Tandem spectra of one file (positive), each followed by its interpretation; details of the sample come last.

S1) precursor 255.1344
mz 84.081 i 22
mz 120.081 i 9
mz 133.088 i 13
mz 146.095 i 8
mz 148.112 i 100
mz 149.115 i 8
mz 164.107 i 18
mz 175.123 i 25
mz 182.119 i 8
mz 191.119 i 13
Ion C12H19N2O4+, likely [M+H]+ of C12H18N2O4; structure open. Estimated probability 0.87. It comes off at 0.7 min.
Possible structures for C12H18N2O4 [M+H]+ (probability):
- 30% pyrraline, NC(CCCCn1c(C=O)ccc1CO)C(=O)O
- 70% not listed
Peak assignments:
- 191.119: C11H15N2O+ (CH2O2 + H2O lost)
- 182.119: C10H16NO2+ (C2H3NO2 lost)
- 175.123: C11H15N2+ (CH4O4 lost)
- 164.107: C10H14NO+ (C2H5NO3 lost)
- 148.112: C10H14N+ (C2H5NO4 lost)
- 146.095: C10H12N+ (C2H7NO4 lost)
- 120.081: C8H10N+ (C4H9NO4 lost)
- 84.081: C5H10N+ (C7H9NO4 lost)

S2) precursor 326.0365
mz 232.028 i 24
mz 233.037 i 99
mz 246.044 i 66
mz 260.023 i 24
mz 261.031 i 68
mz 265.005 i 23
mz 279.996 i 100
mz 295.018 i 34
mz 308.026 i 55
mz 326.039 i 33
Likely Urothion, CSc1c(C(O)CO)sc2nc3nc(N)[nH]c(=O)c3nc12 (C11H11N5O3S2, [M+H]+). Estimated probability 0.77. It comes off at 1.2 min.
Possible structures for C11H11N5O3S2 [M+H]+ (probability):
- 77% Urothion, CSc1c(C(O)CO)sc2nc3nc(N)[nH]c(=O)c3nc12
- 23% not listed
Peak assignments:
- 326.039: precursor
- 308.026: C11H10N5O2S2+ (H2O lost)
- 279.996: C9H6N5O2S2+ (C2H6O lost)
- 232.028: C9H6N5OS+ (C2H6O2S lost)

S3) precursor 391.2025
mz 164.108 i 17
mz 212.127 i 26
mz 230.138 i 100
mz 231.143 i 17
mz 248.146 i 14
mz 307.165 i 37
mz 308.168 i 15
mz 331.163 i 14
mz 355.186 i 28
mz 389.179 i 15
Ion C17H31N2O8+, likely [M+H]+ of C17H30N2O8; structure open. A better scan would help confirm this. Estimated probability 0.82. It comes off at 1.4 min.
Possible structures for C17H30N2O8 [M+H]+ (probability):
- 14% CC(C)CC(NCC(=O)C(O)C(O)C(O)CO)C(=O)N1CCCC1C(=O)O (in silico)
- 86% not listed
Peak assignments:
- 355.186: C17H27N2O6+ (2 H2O lost)
- 307.165: C16H23N2O4+ (CH8O4 lost)
- 248.146: C11H22NO5+ (C6H9NO3 lost)
- 230.138: C11H20NO4+ (C6H11NO4 lost)
- 212.127: C11H18NO3+ (C6H13NO5 lost)
- 164.108: C10H14NO+

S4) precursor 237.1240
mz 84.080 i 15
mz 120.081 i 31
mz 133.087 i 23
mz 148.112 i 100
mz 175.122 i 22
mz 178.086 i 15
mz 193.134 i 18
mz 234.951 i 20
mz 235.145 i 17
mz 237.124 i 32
Tentative composition C12H17N2O3+. A better scan would help confirm this. Estimated probability 0.79. It comes off at 0.6 min.
Peak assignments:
- 237.124: precursor
- 193.134: C11H17N2O+ (CO2 lost)
- 178.086: C10H12NO2+ (C2H5NO lost)
- 175.122: C11H15N2+ (CH2O3 lost)
- 148.112: C10H14N+ (C2H3NO3 lost)
- 120.081: C8H10N+ (C4H7NO3 lost)
- 84.080: C5H10N+ (C7H7NO3 lost)

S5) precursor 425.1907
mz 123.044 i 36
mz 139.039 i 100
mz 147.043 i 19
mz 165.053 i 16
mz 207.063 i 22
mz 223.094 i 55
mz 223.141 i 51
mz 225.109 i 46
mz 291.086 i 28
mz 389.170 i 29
Mass differences fit 2 H2O to 389.170. Ranked ion formulas (unconfirmed): C20H29N2O8+ (97% of fragment height). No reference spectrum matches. It comes off at 1.4 min.

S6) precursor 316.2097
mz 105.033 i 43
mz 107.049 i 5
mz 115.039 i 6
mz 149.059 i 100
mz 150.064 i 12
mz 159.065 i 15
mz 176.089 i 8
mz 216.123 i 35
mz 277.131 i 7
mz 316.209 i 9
Tentatively COC(=O)CCC(=O)OCCN1C(C)(C)CC(O)CC1(C)C or a related isomer (C16H29NO5, [M+H]+). Estimated probability 0.52. It comes off at 1.5 min.
Possible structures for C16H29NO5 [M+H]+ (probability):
- 41% COC(=O)CCC(=O)OCCN1C(C)(C)CC(O)CC1(C)C
- 7% C=C(CC(=O)OC)OOCCN1C(C)(C)CC(O)CC1(C)C
- 5% COC(=O)CCC(=O)OCCN1C(C)(C)CCC(O)C1(C)C
- 47% not listed
Peak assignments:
- 316.209: precursor
- 216.123: C10H18NO4+ (C6H12O lost)
- 176.089: C7H14NO4+ (C9H16O lost)
- 159.065: C7H11O4+ (C9H19NO lost)
- 149.059: C9H9O2+ (C7H21NO3 lost)
- 115.039: C5H7O3+
- 107.049: C7H7O+
- 105.033: C7H5O+

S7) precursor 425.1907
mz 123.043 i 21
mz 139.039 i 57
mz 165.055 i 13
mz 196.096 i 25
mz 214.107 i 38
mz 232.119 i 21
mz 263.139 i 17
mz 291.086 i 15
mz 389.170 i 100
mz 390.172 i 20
Mass differences fit 2 H2O to 389.170, C6H10O5 to 263.139. Ranked ion formulas (unconfirmed): C20H29N2O8+ (92% of fragment height). If right, neutral C20H28N2O8, [M+H]+. If C20H29N2O8+: assigned ions: 389.170 C20H25N2O6+, 291.086 C15H15O6+, 263.139 C14H19N2O3+, 232.119 C10H18NO5+, 214.107 C10H16NO4+, 196.096 C10H14NO3+, 165.055 C9H9O3+, 139.039 C7H7O3+, 123.043 C7H7O2+. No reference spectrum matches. It comes off at 1.1 min.

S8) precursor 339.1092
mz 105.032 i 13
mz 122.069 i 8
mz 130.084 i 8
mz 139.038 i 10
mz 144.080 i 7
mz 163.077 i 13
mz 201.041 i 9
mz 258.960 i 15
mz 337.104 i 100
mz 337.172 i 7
Mass differences fit C6H8O6 to 163.077. No formula scored well. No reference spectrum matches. It comes off at 1.5 min.

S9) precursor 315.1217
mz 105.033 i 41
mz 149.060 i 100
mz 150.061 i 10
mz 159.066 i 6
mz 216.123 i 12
Tentatively Diethylene glycol dibenzoate, O=C(OCCOCCOC(=O)c1ccccc1)c1ccccc1 or a related isomer (C18H18O5, [M+H]+). A better scan would help confirm this. Estimated probability 0.69. It comes off at 1.3 min.
Possible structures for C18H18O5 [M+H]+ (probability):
- 42% Diethylene glycol dibenzoate, O=C(OCCOCCOC(=O)c1ccccc1)c1ccccc1
- 58% not listed
Peak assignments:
- 159.066: C7H11O4+ (C11H8O lost)
- 149.060: C9H9O2+ (C9H10O3 lost)
- 105.033: C7H5O+

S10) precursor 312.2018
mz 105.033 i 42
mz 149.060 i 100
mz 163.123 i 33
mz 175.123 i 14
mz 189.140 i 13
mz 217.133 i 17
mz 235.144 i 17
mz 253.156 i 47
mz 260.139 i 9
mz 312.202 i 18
No formula scored well. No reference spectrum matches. It comes off at 0.8 min.

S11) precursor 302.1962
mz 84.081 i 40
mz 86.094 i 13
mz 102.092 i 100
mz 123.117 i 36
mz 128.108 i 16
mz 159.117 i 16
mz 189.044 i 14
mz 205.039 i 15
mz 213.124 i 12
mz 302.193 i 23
Tentative composition C15H28NO5+. Estimated probability 0.53. It comes off at 0.8 min.
Possible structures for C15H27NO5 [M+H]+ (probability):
- 15% CCON1C(C)(C)CC(OC(=O)CCC(=O)O)CC1(C)C
- 9% CC1(C)CC(OC(=O)CCC(=O)O)CC(C)(C)N1CCO
- 76% not listed
Peak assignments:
- 302.193: precursor
- 159.117: C12H15+ (C3H13NO5 lost)
- 128.108: C7H14NO+ (C8H14O4 lost)
- 123.117: C9H15+ (C6H13NO5 lost)
- 102.092: C5H12NO+
- 84.081: C5H10N+

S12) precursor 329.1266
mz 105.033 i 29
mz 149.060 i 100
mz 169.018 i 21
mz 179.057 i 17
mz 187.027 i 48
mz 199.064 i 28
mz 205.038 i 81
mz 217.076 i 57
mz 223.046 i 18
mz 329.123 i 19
Ranked ion formulas (unconfirmed): C13H21N4O4S+ (97% of fragment height). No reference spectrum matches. It comes off at 1.0 min.

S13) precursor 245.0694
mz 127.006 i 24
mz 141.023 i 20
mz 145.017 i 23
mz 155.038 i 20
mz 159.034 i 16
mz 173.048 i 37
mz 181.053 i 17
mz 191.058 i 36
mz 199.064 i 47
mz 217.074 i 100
Reads as metal adduct ion. A better scan would help confirm this. Estimated probability 0.79. It comes off at 1.0 min.

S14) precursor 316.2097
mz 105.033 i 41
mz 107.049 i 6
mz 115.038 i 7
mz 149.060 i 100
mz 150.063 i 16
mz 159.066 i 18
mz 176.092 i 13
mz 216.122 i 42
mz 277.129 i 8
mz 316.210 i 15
Tentatively COC(=O)CCC(=O)OCCN1C(C)(C)CC(O)CC1(C)C or a related isomer (C16H29NO5, [M+H]+). Estimated probability 0.52. It comes off at 1.5 min.
Possible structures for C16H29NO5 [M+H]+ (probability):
- 41% COC(=O)CCC(=O)OCCN1C(C)(C)CC(O)CC1(C)C
- 7% C=C(CC(=O)OC)OOCCN1C(C)(C)CC(O)CC1(C)C
- 5% COC(=O)CCC(=O)OCCN1C(C)(C)CCC(O)C1(C)C
- 47% not listed
Peak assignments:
- 316.210: precursor
- 216.122: C10H18NO4+ (C6H12O lost)
- 176.092: C7H14NO4+ (C9H16O lost)
- 159.066: C7H11O4+ (C9H19NO lost)
- 149.060: C9H9O2+ (C7H21NO3 lost)
- 115.038: C5H7O3+
- 107.049: C7H7O+
- 105.033: C7H5O+

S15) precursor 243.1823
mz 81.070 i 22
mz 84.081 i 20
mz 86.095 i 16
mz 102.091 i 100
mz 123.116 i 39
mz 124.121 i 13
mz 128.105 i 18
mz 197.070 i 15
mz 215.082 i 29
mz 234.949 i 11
By mass alone: 86.095 C5H12N+, 84.081 C5H10N+, 81.070 C6H9+. Commonly read as 86.095 (leucine or isoleucine immonium), 84.081 (lysine or pipecolate immonium), though other structures fit. No formula scored well. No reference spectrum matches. It comes off at 1.6 min.

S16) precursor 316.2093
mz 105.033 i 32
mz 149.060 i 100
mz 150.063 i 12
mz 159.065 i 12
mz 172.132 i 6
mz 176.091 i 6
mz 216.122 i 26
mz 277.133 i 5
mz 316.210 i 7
Tentatively COC(=O)CCC(=O)OCCN1C(C)(C)CC(O)CC1(C)C or a related isomer (C16H29NO5, [M+H]+). Estimated probability 0.52. It comes off at 1.4 min.
Possible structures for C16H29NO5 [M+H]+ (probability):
- 41% COC(=O)CCC(=O)OCCN1C(C)(C)CC(O)CC1(C)C
- 7% C=C(CC(=O)OC)OOCCN1C(C)(C)CC(O)CC1(C)C
- 5% COC(=O)CCC(=O)OCCN1C(C)(C)CCC(O)C1(C)C
- 47% not listed
Peak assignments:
- 316.210: precursor
- 216.122: C10H18NO4+ (C6H12O lost)
- 176.091: C7H14NO4+ (C9H16O lost)
- 172.132: C9H18NO2+ (C7H12O3 lost)
- 159.065: C7H11O4+ (C9H19NO lost)
- 149.060: C9H9O2+ (C7H21NO3 lost)
- 105.033: C7H5O+

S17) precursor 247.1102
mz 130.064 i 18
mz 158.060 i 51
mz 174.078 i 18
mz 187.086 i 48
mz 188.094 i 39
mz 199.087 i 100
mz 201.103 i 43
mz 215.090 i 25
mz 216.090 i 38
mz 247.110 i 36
Reads as calcium adduct ion (CaC9H21NO4+). Estimated probability 0.65. It comes off at 0.7 min.

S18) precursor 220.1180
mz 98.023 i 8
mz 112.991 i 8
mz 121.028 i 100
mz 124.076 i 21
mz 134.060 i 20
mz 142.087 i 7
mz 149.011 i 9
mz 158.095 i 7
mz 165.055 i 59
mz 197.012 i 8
Tentatively pantothenic acid, CC(C)(CO)C(O)C(=O)NCCC(=O)O (C9H17NO5, [M+H]+). Estimated probability 0.68. It comes off at 0.6 min.
Possible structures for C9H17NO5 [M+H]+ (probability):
- 68% pantothenic acid, CC(C)(CO)C(O)C(=O)NCCC(=O)O
- 3% 3-[(2,4-dihydroxy-4-methylpentanoyl)amino]propanoic acid, CC(C)(O)CC(O)C(=O)NCCC(=O)O
- 29% not listed
Peak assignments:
- 142.087: C7H12NO2+ (C2H6O3 lost)
- 134.060: C8H8NO+ (CH10O4 lost)
- 124.076: C7H10NO+ (C2H8O4 lost)
- 121.028: C7H5O2+ (C2H13NO3 lost)
- 98.023: C4H4NO2+ (C5H14O3 lost)

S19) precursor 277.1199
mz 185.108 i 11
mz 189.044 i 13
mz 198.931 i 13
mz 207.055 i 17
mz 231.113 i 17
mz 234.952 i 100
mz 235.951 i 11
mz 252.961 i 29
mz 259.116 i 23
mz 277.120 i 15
Tentative composition C14H17N2O4+. A better scan would help confirm this. Some main peaks are unassigned, so the spectrum may be mixed. It comes off at 0.8 min.

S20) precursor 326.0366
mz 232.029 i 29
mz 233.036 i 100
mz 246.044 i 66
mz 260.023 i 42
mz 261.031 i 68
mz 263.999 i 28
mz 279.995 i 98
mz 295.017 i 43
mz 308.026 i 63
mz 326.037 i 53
Likely Urothion, CSc1c(C(O)CO)sc2nc3nc(N)[nH]c(=O)c3nc12 (C11H11N5O3S2, [M+H]+). Estimated probability 0.78. It comes off at 1.4 min.
Possible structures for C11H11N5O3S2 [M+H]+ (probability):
- 78% Urothion, CSc1c(C(O)CO)sc2nc3nc(N)[nH]c(=O)c3nc12
- 22% not listed
Peak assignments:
- 326.037: precursor
- 308.026: C11H10N5O2S2+ (H2O lost)
- 279.995: C9H6N5O2S2+ (C2H6O lost)
- 263.999: C9H6N5OS2+ (C2H6O2 lost)
- 260.023: C10H6N5O2S+ (CH6OS lost)
- 246.044: C10H8N5OS+ (CH4O2S lost)
- 232.029: C9H6N5OS+ (C2H6O2S lost)

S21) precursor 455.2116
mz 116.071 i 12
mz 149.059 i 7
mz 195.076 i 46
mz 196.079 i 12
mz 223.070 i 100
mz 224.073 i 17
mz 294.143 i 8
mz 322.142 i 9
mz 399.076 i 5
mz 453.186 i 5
By mass alone: 116.071 C5H10NO2+. Ranked ion formulas (unconfirmed): C20H31N4O8+ (86% of fragment height). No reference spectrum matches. It comes off at 1.2 min.

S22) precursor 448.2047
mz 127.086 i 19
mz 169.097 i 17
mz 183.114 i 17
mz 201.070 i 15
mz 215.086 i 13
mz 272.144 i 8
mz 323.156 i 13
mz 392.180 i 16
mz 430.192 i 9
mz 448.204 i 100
Mass differences fit H2O to 430.192. Ranked ion formulas (unconfirmed): C22H30N3O7+ (87% of fragment height). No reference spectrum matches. It comes off at 0.7 min.

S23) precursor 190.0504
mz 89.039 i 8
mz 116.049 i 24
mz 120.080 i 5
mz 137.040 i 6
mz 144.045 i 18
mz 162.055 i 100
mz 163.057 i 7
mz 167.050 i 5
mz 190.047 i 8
Likely Kynurenic acid, O=C(O)c1cc(=O)c2ccccc2[nH]1 (C10H7NO3, [M+H]+). Estimated probability 0.76. It comes off at 1.2 min.
Possible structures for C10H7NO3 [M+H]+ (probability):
- 76% Kynurenic acid, O=C(O)c1cc(=O)c2ccccc2[nH]1
- 5% 8-hydroxy-2-quinolinecarboxylic acid, O=C(O)c1ccc2cccc(O)c2n1
- 19% not listed
Peak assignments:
- 162.055: C9H8NO2+ (CO lost)
- 144.045: C9H6NO+ (CH2O2 lost)
- 116.049: C8H6N+ (C2H2O3 lost)
- 89.039: C7H5+ (C3H3NO3 lost)

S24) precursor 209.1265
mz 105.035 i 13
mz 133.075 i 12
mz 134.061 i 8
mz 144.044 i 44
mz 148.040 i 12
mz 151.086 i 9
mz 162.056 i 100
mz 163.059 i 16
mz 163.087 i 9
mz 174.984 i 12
Tentative composition C11H17N2O2+. A better scan would help confirm this. Some main peaks are unassigned, so the spectrum may be mixed. It comes off at 0.6 min.

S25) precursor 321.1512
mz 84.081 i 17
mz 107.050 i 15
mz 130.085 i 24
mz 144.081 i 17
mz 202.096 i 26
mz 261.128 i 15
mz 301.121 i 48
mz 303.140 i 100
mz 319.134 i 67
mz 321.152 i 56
Mass differences fit H2O to 303.140. By mass alone: 84.081 C5H10N+. Commonly read as 84.081 (lysine or pipecolate immonium), though other structures fit. No formula scored well. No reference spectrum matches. It comes off at 1.3 min.

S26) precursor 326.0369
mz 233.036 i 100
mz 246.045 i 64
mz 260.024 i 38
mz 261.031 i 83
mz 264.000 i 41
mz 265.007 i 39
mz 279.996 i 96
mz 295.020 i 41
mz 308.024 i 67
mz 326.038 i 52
Likely Urothion, CSc1c(C(O)CO)sc2nc3nc(N)[nH]c(=O)c3nc12 (C11H11N5O3S2, [M+H]+). Estimated probability 0.76. It comes off at 1.1 min.
Possible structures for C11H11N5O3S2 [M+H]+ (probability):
- 76% Urothion, CSc1c(C(O)CO)sc2nc3nc(N)[nH]c(=O)c3nc12
- 24% not listed
Peak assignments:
- 326.038: precursor
- 308.024: C11H10N5O2S2+ (H2O lost)
- 279.996: C9H6N5O2S2+ (C2H6O lost)
- 264.000: C9H6N5OS2+ (C2H6O2 lost)

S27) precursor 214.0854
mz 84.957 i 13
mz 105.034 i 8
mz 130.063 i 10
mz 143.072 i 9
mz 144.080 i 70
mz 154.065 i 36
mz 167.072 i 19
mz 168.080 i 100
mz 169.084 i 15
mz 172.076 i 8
Ion C13H12NO2+, likely [M+H]+ of C13H11NO2; structure open. Estimated probability 0.90. It comes off at 1.6 min.
Possible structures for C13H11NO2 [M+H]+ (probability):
- 5% 5-(1H-indol-3-yl)penta-2,4-dienoic acid, O=C(O)C=CC=Cc1c[nH]c2ccccc12
- 5% 2-(3H-pyrrolo[1,2-a]indol-3-yl)acetic acid, O=C(O)CC1C=Cn2c1cc1ccccc12
- 90% not listed
Peak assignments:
- 172.076: C11H10NO+ (C2H2O lost)
- 168.080: C12H10N+ (CH2O2 lost)
- 154.065: C11H8N+ (C2H4O2 lost)
- 144.080: C10H10N+ (C3H2O2 lost)
- 105.034: C7H5O+ (C6H7NO lost)

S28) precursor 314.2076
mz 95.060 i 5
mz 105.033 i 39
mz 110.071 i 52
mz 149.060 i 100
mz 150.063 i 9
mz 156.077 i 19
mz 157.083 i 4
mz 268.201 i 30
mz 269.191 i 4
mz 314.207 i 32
Tentative composition C15H28N3O4+. Estimated probability 0.50. It comes off at 1.1 min.
Peak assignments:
- 314.207: precursor
- 268.201: C14H26N3O2+ (CH2O2 lost)
- 156.077: C6H10N3O2+ (C9H18O2 lost)
- 149.060: C9H9O2+ (C6H19N3O2 lost)
- 110.071: C5H8N3+
- 105.033: C7H5O+
- 95.060: C5H7N2+

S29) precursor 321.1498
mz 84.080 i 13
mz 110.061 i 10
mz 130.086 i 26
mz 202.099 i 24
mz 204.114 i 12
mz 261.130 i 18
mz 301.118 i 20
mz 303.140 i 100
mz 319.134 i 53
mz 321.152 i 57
Mass differences fit H2O to 303.140, C2H4O2 to 261.130. By mass alone: 84.080 C5H10N+. No formula scored well. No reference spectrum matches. It comes off at 1.3 min.

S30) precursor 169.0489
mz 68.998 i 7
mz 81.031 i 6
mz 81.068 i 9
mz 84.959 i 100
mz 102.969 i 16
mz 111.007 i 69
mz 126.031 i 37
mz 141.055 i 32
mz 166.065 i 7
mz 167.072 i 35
The ion is C8H9O4+. It comes off at 1.7 min.

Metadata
Species: Homo sapiens
Instrument: impact
Study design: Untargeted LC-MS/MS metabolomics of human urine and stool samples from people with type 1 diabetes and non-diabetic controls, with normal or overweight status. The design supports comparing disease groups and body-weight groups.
Material: Urine
Method: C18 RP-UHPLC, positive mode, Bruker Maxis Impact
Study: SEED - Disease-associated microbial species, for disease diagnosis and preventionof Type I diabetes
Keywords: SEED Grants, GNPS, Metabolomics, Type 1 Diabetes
